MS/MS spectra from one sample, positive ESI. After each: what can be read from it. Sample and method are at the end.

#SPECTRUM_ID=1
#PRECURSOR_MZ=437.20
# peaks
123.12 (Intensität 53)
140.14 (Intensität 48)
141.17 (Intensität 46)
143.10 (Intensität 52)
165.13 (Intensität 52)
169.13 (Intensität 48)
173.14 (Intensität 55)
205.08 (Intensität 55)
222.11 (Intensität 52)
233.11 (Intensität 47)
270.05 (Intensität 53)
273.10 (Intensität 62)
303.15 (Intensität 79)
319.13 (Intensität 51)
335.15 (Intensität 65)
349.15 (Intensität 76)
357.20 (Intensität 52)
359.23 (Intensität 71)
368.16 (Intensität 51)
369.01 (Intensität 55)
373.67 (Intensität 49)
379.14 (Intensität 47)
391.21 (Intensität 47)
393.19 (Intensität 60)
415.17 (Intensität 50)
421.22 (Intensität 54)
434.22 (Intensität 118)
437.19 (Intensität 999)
Best ion formula, uncertain: C24H30NaO6+. This ion alone may not settle the call. RT 3.8 min.

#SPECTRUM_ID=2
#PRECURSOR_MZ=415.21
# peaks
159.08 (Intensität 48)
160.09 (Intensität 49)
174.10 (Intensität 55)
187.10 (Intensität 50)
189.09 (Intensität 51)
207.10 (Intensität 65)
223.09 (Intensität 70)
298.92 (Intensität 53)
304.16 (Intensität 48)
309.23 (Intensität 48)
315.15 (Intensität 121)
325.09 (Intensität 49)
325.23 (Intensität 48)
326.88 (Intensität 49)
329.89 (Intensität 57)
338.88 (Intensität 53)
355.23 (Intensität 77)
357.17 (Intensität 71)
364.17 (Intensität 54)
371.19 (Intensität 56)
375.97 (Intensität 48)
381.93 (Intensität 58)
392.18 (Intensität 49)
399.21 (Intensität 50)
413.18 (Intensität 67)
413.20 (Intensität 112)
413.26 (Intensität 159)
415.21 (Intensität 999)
Best ion formula, uncertain: C22H32NaO6+. This scan alone may not settle the call. RT 4.6 min.

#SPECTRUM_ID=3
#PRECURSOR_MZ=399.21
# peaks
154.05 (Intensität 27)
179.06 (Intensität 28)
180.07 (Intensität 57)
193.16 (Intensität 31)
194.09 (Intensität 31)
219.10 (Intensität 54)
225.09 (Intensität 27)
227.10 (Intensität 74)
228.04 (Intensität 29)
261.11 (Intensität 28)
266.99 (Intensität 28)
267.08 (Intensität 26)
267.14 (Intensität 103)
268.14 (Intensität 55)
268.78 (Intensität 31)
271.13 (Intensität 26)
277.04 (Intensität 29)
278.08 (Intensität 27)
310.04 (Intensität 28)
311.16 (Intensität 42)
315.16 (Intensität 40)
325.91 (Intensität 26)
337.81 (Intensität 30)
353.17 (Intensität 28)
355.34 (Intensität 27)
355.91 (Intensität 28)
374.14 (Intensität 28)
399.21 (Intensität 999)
Best ion formula, uncertain: C22H32NaO5+. This ion alone may not settle the call. RT 5.4 min.

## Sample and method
Organism: Cyanobacteria
Instrument: maXis
Preparation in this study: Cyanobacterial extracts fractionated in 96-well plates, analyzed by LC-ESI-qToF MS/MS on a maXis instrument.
This injection: method: LC-ESI-qToF MS/MS, maXis
Title: Cyanobacteria
Repository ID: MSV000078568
